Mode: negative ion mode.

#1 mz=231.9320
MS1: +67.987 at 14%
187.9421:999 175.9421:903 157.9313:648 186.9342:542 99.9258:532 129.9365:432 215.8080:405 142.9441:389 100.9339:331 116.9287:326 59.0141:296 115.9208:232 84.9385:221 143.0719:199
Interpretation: Likely inorganic or metal-containing ion. Confidence 0.80. Retention 11.1 min. Energy setting: 28.

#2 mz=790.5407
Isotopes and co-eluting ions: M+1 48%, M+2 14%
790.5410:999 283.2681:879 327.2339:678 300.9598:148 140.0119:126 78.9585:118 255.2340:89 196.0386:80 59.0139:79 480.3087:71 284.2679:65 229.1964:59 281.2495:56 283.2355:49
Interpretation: Ion formula C45H77NO8P-; adduct and structure open. Retention 10.9 min. Energy setting: 28.

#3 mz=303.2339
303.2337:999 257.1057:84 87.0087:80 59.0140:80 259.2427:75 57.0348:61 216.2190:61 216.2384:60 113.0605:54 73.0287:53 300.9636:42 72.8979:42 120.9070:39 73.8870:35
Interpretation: Ion formula C20H31O2-; adduct and structure open. This scan alone may not settle the call. The spectrum may be mixed. Retention 11.0 min. Energy setting: 28.

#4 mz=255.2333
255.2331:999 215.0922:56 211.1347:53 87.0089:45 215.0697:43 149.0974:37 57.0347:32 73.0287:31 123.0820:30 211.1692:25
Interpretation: Tentative composition C16H31O2-. The spectrum may be mixed. Retention 10.9 min. Energy setting: 28.

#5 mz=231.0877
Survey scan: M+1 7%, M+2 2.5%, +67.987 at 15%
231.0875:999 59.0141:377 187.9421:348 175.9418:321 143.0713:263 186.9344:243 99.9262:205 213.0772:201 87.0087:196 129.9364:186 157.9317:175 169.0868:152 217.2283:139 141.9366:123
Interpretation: Ion formula C10H15O6-; adduct and structure open. Retention 10.9 min. Energy setting: 28.

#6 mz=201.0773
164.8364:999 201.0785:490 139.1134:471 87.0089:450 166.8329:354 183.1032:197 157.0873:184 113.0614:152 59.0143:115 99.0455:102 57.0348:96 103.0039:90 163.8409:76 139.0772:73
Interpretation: Tentative composition C9H13O5-. This spectrum alone may not be enough to confirm it. The spectrum may be mixed. Retention 10.8 min. Energy setting: 28.

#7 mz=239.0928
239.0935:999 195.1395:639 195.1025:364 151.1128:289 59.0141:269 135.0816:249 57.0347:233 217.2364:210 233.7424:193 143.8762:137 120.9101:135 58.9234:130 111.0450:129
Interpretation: Likely formula C12H16O5 ([M-H]-, ion C12H15O5-). Confidence 0.86. The spectrum may be mixed. Retention 11.0 min. Energy setting: 28.
Assigned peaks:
57.0347 C3H5O- (C9H10O4 lost)
59.0141 C2H3O2- (C10H12O3 lost)
111.0450 C6H7O2- (C6H8O3 lost)
135.0816 C9H11O- (C3H4O4 lost)
151.1128 C10H15O- (C2O4 lost)
195.1025 C11H15O3- (CO2 lost)
239.0935 C12H15O5- precursor
Structure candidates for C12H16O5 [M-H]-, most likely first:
3,4-dimethyl-5-carboxyethyl-2-furanpropanoic acid, Cc1c(CCC(=O)O)oc(CCC(=O)O)c1C: 0.18
CMPF, CCCc1oc(CCC(=O)O)c(C(=O)O)c1C: 0.13
2-carboxyethyl-5-furanpentanoic acid, O=C(O)CCCCc1ccc(CCC(=O)O)o1: 0.05
something else: 0.64

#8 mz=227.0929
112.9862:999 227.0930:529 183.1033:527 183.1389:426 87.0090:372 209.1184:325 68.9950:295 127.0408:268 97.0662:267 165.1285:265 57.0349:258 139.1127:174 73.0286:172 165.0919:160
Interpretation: Tentative composition C11H15O5-. The spectrum may be mixed. Retention 11.0 min. Energy setting: 28.

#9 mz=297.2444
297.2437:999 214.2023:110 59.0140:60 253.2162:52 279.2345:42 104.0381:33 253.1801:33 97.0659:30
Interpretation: Tentative composition C18H33O3-. The spectrum may be mixed. Retention 10.8 min. Energy setting: 28.

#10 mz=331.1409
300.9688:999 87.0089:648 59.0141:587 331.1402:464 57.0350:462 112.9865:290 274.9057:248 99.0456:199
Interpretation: Tentative composition C15H23O8-. This ion alone may not settle the call. Confidence 0.55. The spectrum may be mixed. Retention 10.9 min. Energy setting: 28.
Assigned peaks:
57.0350 C3H5O-
59.0141 C2H3O2-
87.0089 C3H3O3-
99.0456 C5H7O2-
331.1402 C15H23O8- precursor

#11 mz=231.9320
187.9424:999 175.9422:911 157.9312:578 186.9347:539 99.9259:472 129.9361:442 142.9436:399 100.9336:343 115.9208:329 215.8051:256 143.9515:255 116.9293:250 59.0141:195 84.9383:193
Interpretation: Likely inorganic or metal-containing ion. Confidence 0.80. Retention 10.9 min. Energy setting: 28.

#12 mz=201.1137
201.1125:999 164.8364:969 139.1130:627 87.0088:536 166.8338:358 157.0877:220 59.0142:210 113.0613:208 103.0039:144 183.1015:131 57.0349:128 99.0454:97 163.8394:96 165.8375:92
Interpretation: Ion formula C10H17O4-; adduct and structure open. Confidence 0.97. The spectrum may be mixed. Retention 10.9 min. Energy setting: 28.
Assigned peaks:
57.0349 C3H5O- (C7H12O3 lost)
59.0142 C2H3O2- (C8H14O2 lost)
87.0088 C3H3O3- (C7H14O lost)
99.0454 C5H7O2- (C5H10O2 lost)
103.0039 C3H3O4- (C7H14 lost)
113.0613 C6H9O2- (C4H8O2 lost)
139.1130 C9H15O- (CH2O3 lost)
157.0877 C8H13O3- (C2H4O lost)
201.1125 C10H17O4- precursor

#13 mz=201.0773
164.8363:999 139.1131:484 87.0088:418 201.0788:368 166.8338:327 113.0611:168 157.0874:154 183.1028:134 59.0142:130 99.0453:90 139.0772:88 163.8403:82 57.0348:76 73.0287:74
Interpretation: Tentative composition C9H13O5-. This spectrum alone may not be enough to confirm it. The spectrum may be mixed. Retention 10.9 min. Energy setting: 28.

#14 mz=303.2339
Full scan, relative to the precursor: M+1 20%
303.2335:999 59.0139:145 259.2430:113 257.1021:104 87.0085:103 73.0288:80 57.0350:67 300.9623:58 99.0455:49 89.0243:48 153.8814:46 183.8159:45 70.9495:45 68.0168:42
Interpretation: Ion formula C20H31O2-; adduct and structure open. This scan alone may not settle the call. Retention 10.8 min. Energy setting: 28.

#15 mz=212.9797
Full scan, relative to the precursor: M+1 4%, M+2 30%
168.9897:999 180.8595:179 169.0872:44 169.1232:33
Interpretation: [M-H]- of C4HF7O2; best candidate, uncertain: PFBA, O=C(O)C(F)(F)C(F)(F)C(F)(F)F. Class: Alkyl halides. Confidence 0.58. Retention 10.8 min. Energy setting: 28.
Assigned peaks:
168.9897 C3F7- (CO2 lost)
Structure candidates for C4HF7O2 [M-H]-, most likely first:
PFBA, O=C(O)C(F)(F)C(F)(F)C(F)(F)F: 0.58
something else: 0.42

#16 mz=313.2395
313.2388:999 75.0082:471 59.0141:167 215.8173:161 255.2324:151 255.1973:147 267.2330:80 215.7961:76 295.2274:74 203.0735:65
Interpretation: Tentative composition C18H33O4-. Confidence 0.57. The spectrum may be mixed. Retention 11.0 min. Energy setting: 28.
Assigned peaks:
59.0141 C2H3O2-
75.0082 C2H3O3-
255.1973 C15H27O3- (C3H6O lost)
255.2324 C16H31O2- (C2H2O2 lost)
267.2330 C17H31O2- (CH2O2 lost)
295.2274 C18H31O3- (H2O lost)
313.2388 C18H33O4- precursor

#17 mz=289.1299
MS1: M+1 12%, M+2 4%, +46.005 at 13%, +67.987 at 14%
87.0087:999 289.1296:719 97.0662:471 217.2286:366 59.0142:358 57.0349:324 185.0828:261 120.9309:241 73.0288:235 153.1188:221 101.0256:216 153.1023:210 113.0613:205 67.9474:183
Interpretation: Tentative composition C13H21O7-. Confidence 0.73. Retention 10.8 min. Energy setting: 28.
Assigned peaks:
57.0349 C3H5O-
59.0142 C2H3O2-
73.0288 C3H5O2-
87.0087 C3H3O3-
97.0662 C6H9O- (C7H12O6 lost)
113.0613 C6H9O2- (C7H12O5 lost)
185.0828 C9H13O4- (C4H8O3 lost)
289.1296 C13H21O7- precursor

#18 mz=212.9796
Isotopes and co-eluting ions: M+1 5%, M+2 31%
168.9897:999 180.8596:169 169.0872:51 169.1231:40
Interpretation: [M-H]- of C4HF7O2; best candidate, uncertain: PFBA, O=C(O)C(F)(F)C(F)(F)C(F)(F)F. Class: Alkyl halides. Confidence 0.58. Retention 11.0 min. Energy setting: 28.
Assigned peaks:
168.9897 C3F7- (CO2 lost)
Structure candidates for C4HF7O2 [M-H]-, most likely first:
PFBA, O=C(O)C(F)(F)C(F)(F)C(F)(F)F: 0.58
something else: 0.42

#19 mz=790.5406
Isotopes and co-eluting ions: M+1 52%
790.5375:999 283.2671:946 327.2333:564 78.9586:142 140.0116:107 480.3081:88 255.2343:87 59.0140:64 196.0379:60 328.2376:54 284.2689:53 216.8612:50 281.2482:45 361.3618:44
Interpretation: Ion formula C45H77NO8P-; adduct and structure open. Retention 10.8 min. Energy setting: 28.

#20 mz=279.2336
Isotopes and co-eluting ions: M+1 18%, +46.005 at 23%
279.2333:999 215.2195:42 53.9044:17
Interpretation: Tentative composition C18H31O2-. This scan alone may not settle the call. Retention 10.8 min. Energy setting: 28.

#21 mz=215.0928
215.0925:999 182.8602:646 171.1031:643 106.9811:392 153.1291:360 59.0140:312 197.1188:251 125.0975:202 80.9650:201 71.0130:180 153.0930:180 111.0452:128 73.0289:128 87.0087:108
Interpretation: Ion formula C10H15O5-; adduct and structure open. Confidence 1.00. The spectrum may be mixed. Retention 11.0 min. Energy setting: 28.
Assigned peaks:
59.0140 C2H3O2- (C8H12O3 lost)
71.0130 C3H3O2- (C7H12O3 lost)
73.0289 C3H5O2- (C7H10O3 lost)
87.0087 C3H3O3- (C7H12O2 lost)
111.0452 C6H7O2- (C4H8O3 lost)
125.0975 C8H13O- (C2H2O4 lost)
153.0930 C9H13O2- (CH2O3 lost)
171.1031 C9H15O3- (CO2 lost)
215.0925 C10H15O5- precursor

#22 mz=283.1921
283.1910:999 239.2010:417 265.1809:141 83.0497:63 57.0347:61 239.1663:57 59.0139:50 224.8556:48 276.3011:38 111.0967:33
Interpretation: Likely formula C16H28O4 ([M-H]-, ion C16H27O4-). The spectrum may be mixed. Retention 11.0 min. Energy setting: 28.

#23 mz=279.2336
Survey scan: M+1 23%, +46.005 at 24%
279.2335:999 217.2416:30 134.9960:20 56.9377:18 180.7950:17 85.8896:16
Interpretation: Tentative composition C18H31O2-. Possibly formed in the source. Retention 11.0 min. Energy setting: 28.

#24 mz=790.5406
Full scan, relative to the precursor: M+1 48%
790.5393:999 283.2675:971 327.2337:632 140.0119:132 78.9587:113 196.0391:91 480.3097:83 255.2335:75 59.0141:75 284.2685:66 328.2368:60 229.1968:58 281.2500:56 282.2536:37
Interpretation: Ion formula C45H77NO8P-; adduct and structure open. Retention 11.1 min. Energy setting: 28.

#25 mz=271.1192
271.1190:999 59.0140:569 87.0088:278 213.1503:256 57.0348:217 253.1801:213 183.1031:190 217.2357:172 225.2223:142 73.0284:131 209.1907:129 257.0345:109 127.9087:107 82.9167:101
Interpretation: Tentative composition C13H19O6-. This scan alone may not settle the call. The spectrum may be mixed. Retention 10.9 min. Energy setting: 28.

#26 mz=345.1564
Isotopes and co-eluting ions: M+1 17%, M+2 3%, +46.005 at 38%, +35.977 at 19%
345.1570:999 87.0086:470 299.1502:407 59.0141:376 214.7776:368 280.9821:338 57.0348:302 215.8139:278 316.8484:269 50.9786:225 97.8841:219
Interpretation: Tentative composition C16H25O8-. Retention 10.9 min. Energy setting: 28.

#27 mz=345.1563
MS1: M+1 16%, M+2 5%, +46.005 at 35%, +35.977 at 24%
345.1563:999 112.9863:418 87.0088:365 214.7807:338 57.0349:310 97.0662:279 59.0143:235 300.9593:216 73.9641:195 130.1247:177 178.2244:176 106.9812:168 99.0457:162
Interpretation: Tentative composition C16H25O8-. This scan alone may not settle the call. Retention 11.0 min. Energy setting: 28.

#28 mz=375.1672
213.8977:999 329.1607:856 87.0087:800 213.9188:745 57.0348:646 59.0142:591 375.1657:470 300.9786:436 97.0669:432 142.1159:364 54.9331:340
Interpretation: Tentative composition C17H27O9-. Confidence 0.55. The spectrum may be mixed. Retention 11.0 min. Energy setting: 28.
Assigned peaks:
57.0348 C3H5O-
59.0142 C2H3O2-
87.0087 C3H3O3-
97.0669 C6H9O-
329.1607 C16H25O7- (CH2O2 lost)
375.1657 C17H27O9- precursor

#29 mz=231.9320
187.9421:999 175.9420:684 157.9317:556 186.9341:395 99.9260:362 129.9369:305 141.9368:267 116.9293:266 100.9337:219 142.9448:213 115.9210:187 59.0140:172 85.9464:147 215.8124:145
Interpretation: Likely inorganic or metal-containing ion. Confidence 0.80. Retention 10.8 min. Energy setting: 28.

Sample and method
Species: Mus musculus
MS platform: Thermo Q Exactive HF hybrid Orbitrap
Medium: standard chow diet
Material: liver
Study: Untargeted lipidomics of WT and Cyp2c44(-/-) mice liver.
